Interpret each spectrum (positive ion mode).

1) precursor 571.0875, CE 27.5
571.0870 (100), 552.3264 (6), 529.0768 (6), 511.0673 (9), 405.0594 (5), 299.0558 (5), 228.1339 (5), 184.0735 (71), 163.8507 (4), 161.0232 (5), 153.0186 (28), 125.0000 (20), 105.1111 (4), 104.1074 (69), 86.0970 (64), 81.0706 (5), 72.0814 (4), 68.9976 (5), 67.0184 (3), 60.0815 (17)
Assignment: Neutral losses: C2H4O2 to 511.0673. Low-mass fragments fit 104.1074 C5H14NO+, 86.0970 C5H12N+, 81.0706 C6H9+, 72.0814 C4H10N+. Often a marker: 104.1074 (choline); isomers are possible.

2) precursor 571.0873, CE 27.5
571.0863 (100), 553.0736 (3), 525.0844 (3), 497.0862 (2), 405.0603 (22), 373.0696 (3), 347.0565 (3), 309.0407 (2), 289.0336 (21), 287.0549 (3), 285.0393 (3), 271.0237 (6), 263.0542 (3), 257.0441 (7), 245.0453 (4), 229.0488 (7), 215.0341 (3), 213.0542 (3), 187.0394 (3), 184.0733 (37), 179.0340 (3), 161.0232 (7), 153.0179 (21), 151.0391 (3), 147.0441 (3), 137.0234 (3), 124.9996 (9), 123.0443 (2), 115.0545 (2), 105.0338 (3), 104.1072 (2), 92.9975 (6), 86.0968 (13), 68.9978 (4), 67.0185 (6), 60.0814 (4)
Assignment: Low-mass fragments fit 123.0443 C7H7O2+, 115.0545 C9H7+, 104.1072 C5H14NO+, 86.0968 C5H12N+, 67.0185 C4H3O+, 60.0814 C3H10N+.

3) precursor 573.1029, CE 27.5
573.1021 (100, precursor), 566.6500 (6), 447.0706 (28, C24H15O9+), 437.0548 (6), 429.0624 (26, C24H13O8+), 421.0908 (91), 405.0587 (8), 403.0828 (7, C23H15O7+), 395.0767 (35, C21H15O8+), 299.0555 (19, C16H11O6+), 287.0555 (22, C15H11O6+), 286.0474 (9), 241.0501 (6, C14H9O4+), 202.8270 (5), 199.0385 (6, C12H7O3+), 179.0337 (25, C9H7O4+), 171.0284 (18, C7H7O5+), 153.0182 (75, C7H5O4+), 151.0392 (9, C8H7O3+), 137.0236 (17, C7H5O3+), 123.0445 (17, C7H7O2+), 103.9311 (4), 81.1025 (4), 81.0388 (4), 79.0551 (5, C6H7+), 69.0343 (5, C4H5O+), 68.9978 (7, C3HO2+), 67.0184 (15, C4H3O+)
Assignment: Likely formula C30H20O12 ([M+H]+, ion C30H21O12+). Class: Flavonoids.

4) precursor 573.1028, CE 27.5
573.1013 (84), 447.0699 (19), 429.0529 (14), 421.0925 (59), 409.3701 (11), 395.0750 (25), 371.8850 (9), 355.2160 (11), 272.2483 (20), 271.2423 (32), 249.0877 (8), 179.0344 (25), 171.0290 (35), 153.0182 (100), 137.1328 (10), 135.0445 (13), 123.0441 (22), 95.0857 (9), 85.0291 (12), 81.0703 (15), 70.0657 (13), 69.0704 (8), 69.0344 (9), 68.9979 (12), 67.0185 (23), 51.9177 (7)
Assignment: Low-mass fragments fit 171.0290 C7H7O5+, 137.1328 C10H17+, 123.0441 C7H7O2+, 95.0857 C7H11+, 85.0291 C4H5O2+, 81.0703 C6H9+, 70.0657 C4H8N+, 69.0704 C5H9+, 67.0185 C4H3O+.

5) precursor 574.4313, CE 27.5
540.2954 (38), 539.3937 (54, C31H55O7+), 389.2320 (41), 320.7563 (36), 313.2732 (100), 301.1628 (42), 283.1516 (65), 227.1286 (47, C12H19O4+), 191.1076 (48, C12H15O2+), 181.1218 (49, C11H17O2+), 111.0448 (61, C6H7O2+), 109.1015 (47, C8H13+), 95.0863 (28, C7H11+), 87.0446 (59, C4H7O2+), 83.0496 (76, C5H7O+), 81.0705 (53, C6H9+), 79.0549 (34, C6H7+), 71.0861 (60, C5H11+), 67.0550 (51, C5H7+), 57.0706 (71, C4H9+)
Assignment: The ion is C31H60NO8+.

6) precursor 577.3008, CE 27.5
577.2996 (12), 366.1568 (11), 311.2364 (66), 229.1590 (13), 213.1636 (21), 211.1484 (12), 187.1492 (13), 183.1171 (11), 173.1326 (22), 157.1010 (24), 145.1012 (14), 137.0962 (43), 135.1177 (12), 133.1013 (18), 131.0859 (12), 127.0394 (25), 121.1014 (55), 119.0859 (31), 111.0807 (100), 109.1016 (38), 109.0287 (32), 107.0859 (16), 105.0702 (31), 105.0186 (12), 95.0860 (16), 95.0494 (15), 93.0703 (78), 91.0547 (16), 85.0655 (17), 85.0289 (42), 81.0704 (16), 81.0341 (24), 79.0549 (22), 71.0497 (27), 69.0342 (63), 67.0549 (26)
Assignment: Low-mass fragments fit 173.1326 C13H17+, 157.1010 C12H13+, 145.1012 C11H13+, 137.0962 C9H13O+, 133.1013 C10H13+, 131.0859 C10H11+, 127.0394 C6H7O3+, 121.1014 C9H13+, 119.0859 C9H11+, 111.0807 C7H11O+, 109.1016 C8H13+, 109.0287 C6H5O2+, 107.0859 C8H11+, 105.0702 C8H9+, 105.0186 C3H5O4+, 95.0860 C7H11+, 95.0494 C6H7O+, 93.0703 C7H9+, 91.0547 C7H7+, 85.0289 C4H5O2+, 81.0704 C6H9+, 81.0341 C5H5O+, 79.0549 C6H7+, 71.0497 C4H7O+. Often a marker: 91.0547 (benzyl or tropylium); isomers are possible.

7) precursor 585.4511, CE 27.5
585.4500 (35, precursor), 575.0460 (14), 309.2429 (23, C19H33O3+), 259.2060 (27, C18H27O+), 241.1953 (14, C18H25+), 147.1165 (19, C11H15+), 145.1013 (14, C11H13+), 135.1171 (11, C10H15+), 133.1012 (26, C10H13+), 133.0863 (16), 131.0857 (26, C10H11+), 121.1019 (14, C9H13+), 119.0857 (37, C9H11+), 117.0696 (11, C9H9+), 109.1015 (13, C8H13+), 107.0857 (19, C8H11+), 105.0701 (47, C8H9+), 95.0859 (45, C7H11+), 93.0702 (43, C7H9+), 91.0548 (54, C7H7+), 89.0602 (26), 83.0861 (12, C6H11+), 81.9372 (10), 81.0704 (83, C6H9+), 79.0549 (33, C6H7+), 73.9984 (9), 69.0705 (30, C5H9+), 67.0550 (100, C5H7+), 57.0706 (13, C4H9+), 57.0343 (12, C3H5O+), 55.0549 (23, C4H7+)
Assignment: Best ion formula, uncertain: C37H61O5+.

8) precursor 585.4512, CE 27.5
585.4498 (41, precursor), 409.4254 (12), 374.2130 (11), 358.9590 (11), 292.3347 (11), 277.2162 (44, C18H29O2+), 255.2189 (13), 179.1431 (69, C12H19O+), 161.1331 (16, C12H17+), 149.1328 (10, C11H17+), 135.1166 (28, C10H15+), 133.1015 (12, C10H13+), 133.0863 (22), 121.1013 (14, C9H13+), 119.0860 (12, C9H11+), 107.0860 (30, C8H11+), 105.0705 (22, C8H9+), 99.0808 (22, C6H11O+), 95.0859 (41, C7H11+), 95.0492 (11, C6H7O+), 93.0703 (45, C7H9+), 91.0545 (24, C7H7+), 89.0601 (15), 83.0860 (14, C6H11+), 81.0705 (100, C6H9+), 79.0548 (41, C6H7+), 71.0861 (28, C5H11+), 69.0704 (21, C5H9+), 67.0550 (80, C5H7+), 55.0551 (14, C4H7+)
Assignment: Best ion formula, uncertain: C37H61O5+.

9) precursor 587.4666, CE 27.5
587.4672 (100, precursor), 569.4568 (7, C37H61O4+), 495.4176 (9), 397.3466 (7, C28H45O+), 201.1649 (9, C15H21+), 175.1484 (7, C13H19+), 173.1331 (7, C13H17+), 171.1173 (9, C13H15+), 161.1331 (11, C12H17+), 159.1166 (8, C12H15+), 149.1338 (8, C11H17+), 147.1170 (9, C11H15+), 145.1019 (16, C11H13+), 143.0856 (10, C11H11+), 137.1329 (9, C10H17+), 135.1171 (10, C10H15+), 133.1013 (23, C10H13+), 131.0863 (21, C10H11+), 123.1172 (7, C9H15+), 121.1018 (20, C9H13+), 119.0857 (35, C9H11+), 117.0701 (11, C9H9+), 109.1018 (19, C8H13+), 107.0859 (31, C8H11+), 105.0703 (38, C8H9+), 97.1018 (9, C7H13+), 95.0860 (36, C7H11+), 93.0704 (43, C7H9+), 91.0548 (28, C7H7+), 83.0864 (19, C6H11+), 81.0705 (69, C6H9+), 79.0547 (33, C6H7+), 69.0706 (33, C5H9+), 67.0549 (67, C5H7+), 57.0343 (6, C3H5O+), 55.0551 (20, C4H7+)
Assignment: Best ion formula, uncertain: C37H63O5+.

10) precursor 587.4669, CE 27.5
587.4656 (100, precursor), 569.4542 (19), 338.6595 (9), 282.9884 (9), 201.1290 (10), 185.1335 (9, C14H17+), 175.1489 (11, C13H19+), 173.1324 (14, C13H17+), 171.1174 (14, C13H15+), 161.1324 (12, C12H17+), 159.1170 (15, C12H15+), 157.1011 (9, C12H13+), 149.1330 (9, C11H17+), 147.1167 (15, C11H15+), 145.1014 (30, C11H13+), 135.1171 (19, C10H15+), 133.1010 (14, C10H13+), 131.0859 (28, C10H11+), 121.1011 (24, C9H13+), 119.0856 (53, C9H11+), 117.0697 (9, C9H9+), 109.1015 (21, C8H13+), 107.0860 (34, C8H11+), 105.0704 (55, C8H9+), 97.1018 (14, C7H13+), 95.0859 (72, C7H11+), 93.0704 (67, C7H9+), 91.0547 (34, C7H7+), 83.0862 (22, C6H11+), 81.0704 (99, C6H9+), 79.0549 (40, C6H7+), 71.0862 (10, C5H11+), 69.0704 (44, C5H9+), 67.0549 (93, C5H7+), 57.0707 (13, C4H9+), 55.0551 (38, C4H7+)
Assignment: Best ion formula, uncertain: C37H63O5+.

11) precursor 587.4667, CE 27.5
587.4659 (90, precursor), 569.4561 (17, C37H61O4+), 337.2737 (8, C21H37O3+), 335.2547 (8), 233.1883 (9), 173.1333 (10, C13H17+), 171.1167 (11, C13H15+), 161.1328 (13, C12H17+), 159.1174 (10, C12H15+), 149.1318 (10, C11H17+), 147.1171 (22, C11H15+), 145.1014 (24, C11H13+), 143.0852 (10, C11H11+), 135.1171 (26, C10H15+), 133.1013 (46, C10H13+), 131.0858 (17, C10H11+), 123.1167 (10, C9H15+), 121.1016 (37, C9H13+), 119.0860 (42, C9H11+), 117.0699 (15, C9H9+), 109.1015 (38, C8H13+), 107.0858 (33, C8H11+), 105.0704 (44, C8H9+), 97.1019 (11, C7H13+), 95.0860 (85, C7H11+), 93.0703 (55, C7H9+), 91.0547 (43, C7H7+), 85.0653 (8, C5H9O+), 83.0860 (23, C6H11+), 81.0704 (100, C6H9+), 79.0547 (41, C6H7+), 69.0705 (41, C5H9+), 67.0549 (97, C5H7+), 57.0706 (12, C4H9+), 57.0341 (9, C3H5O+), 55.0551 (31, C4H7+)
Assignment: Best ion formula, uncertain: C37H63O5+.

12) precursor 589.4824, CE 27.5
560.1686 (39), 333.2408 (54), 313.2758 (42), 259.2059 (68, C18H27O+), 241.1956 (37, C18H25+), 147.1163 (40, C11H15+), 133.1012 (33, C10H13+), 131.0394 (28), 119.0860 (57, C9H11+), 119.0652 (26), 109.1013 (29, C8H13+), 109.0138 (31, C2H5O5+), 105.0707 (100, C8H9+), 95.0863 (73, C7H11+), 93.0704 (34, C7H9+), 91.0549 (61, C7H7+), 81.0707 (73, C6H9+), 79.0549 (31, C6H7+), 71.0864 (36, C5H11+), 69.0706 (49, C5H9+), 67.9309 (25), 67.0551 (75, C5H7+), 57.0707 (41, C4H9+), 55.0551 (29, C4H7+)
Assignment: Best ion formula, uncertain: C37H65O5+.
Chance of each structure for C37H64O5 [M+H]+: 0.13 CCCCCCCCCCC1OC1CCC1OC1CCC1OC1CCCCCCCCCCCCC1=CC(C)OC1=O; 0.87 not listed

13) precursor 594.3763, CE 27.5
594.3754 (7, precursor), 184.0732 (100, C5H15NO4P+), 124.9999 (22, C2H6O4P+), 104.1072 (3), 98.9844 (3), 86.0969 (47, C5H12N+), 71.0736 (4), 60.0816 (10, C3H10N+)
Assignment: Probably PC 21:1;O, C29H57NO9P, as [M]+.

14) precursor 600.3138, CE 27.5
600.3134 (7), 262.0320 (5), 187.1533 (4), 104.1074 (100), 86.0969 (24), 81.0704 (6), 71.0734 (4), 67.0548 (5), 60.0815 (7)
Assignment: Ranked ion formulas (unconfirmed): C31H47NNaO9+ (84% of fragment height). Low-mass fragments fit 104.1074 C5H14NO+, 86.0969 C5H12N+, 81.0704 C6H9+, 67.0548 C5H7+. Often a marker: 104.1074 (choline), 86.0969 (leucine or isoleucine immonium); isomers are possible.

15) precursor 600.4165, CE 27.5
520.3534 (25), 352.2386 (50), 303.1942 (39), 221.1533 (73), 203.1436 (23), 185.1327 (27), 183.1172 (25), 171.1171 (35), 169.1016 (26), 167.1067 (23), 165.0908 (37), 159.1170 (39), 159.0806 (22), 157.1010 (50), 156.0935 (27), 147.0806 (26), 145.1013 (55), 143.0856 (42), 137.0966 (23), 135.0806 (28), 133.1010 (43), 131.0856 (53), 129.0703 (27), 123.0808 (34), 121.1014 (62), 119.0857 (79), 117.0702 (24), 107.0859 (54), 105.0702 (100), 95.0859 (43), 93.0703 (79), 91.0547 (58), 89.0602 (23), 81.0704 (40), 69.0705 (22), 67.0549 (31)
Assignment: Low-mass fragments fit 171.1171 C13H15+, 169.1016 C13H13+, 159.1170 C12H15+, 145.1013 C11H13+, 143.0856 C11H11+, 137.0966 C9H13O+, 135.0806 C9H11O+, 133.1010 C10H13+, 131.0856 C10H11+, 129.0703 C10H9+, 123.0808 C8H11O+, 121.1014 C9H13+, 119.0857 C9H11+, 117.0702 C9H9+, 107.0859 C8H11+, 105.0702 C8H9+, 95.0859 C7H11+, 93.0703 C7H9+, 91.0547 C7H7+, 89.0602 C4H9O2+, 81.0704 C6H9+, 69.0705 C5H9+, 67.0549 C5H7+. Often a marker: 91.0547 (benzyl or tropylium), 89.0602 (polyethylene glycol unit); isomers are possible.

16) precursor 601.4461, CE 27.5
583.4329 (29), 520.6339 (17), 490.7119 (17), 479.8091 (18), 476.5665 (16), 456.6957 (16), 335.2606 (18), 151.1125 (23, C10H15O+), 149.0971 (25, C10H13O+), 145.1024 (22, C11H13+), 143.0861 (15, C11H11+), 133.1018 (25, C10H13+), 131.0862 (34, C10H11+), 121.1021 (41, C9H13+), 119.0861 (36, C9H11+), 107.0860 (31, C8H11+), 105.0708 (41, C8H9+), 99.0811 (42, C6H11O+), 95.0864 (54, C7H11+), 93.0707 (57, C7H9+), 91.0549 (60, C7H7+), 83.0865 (18, C6H11+), 83.0500 (16, C5H7O+), 81.0706 (79, C6H9+), 79.0552 (52, C6H7+), 73.9728 (12), 71.0862 (100, C5H11+), 69.0707 (25, C5H9+), 67.0551 (55, C5H7+), 57.0342 (16, C3H5O+), 55.0551 (22, C4H7+)
Assignment: Best ion formula, uncertain: C37H61O6+.

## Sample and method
Source given for the study: Physcomitrium patens
Mass spectrometer: Q Exactive
Project: Reference metabolome of Physcomitrium patens, several tissues, redundant spectra removed
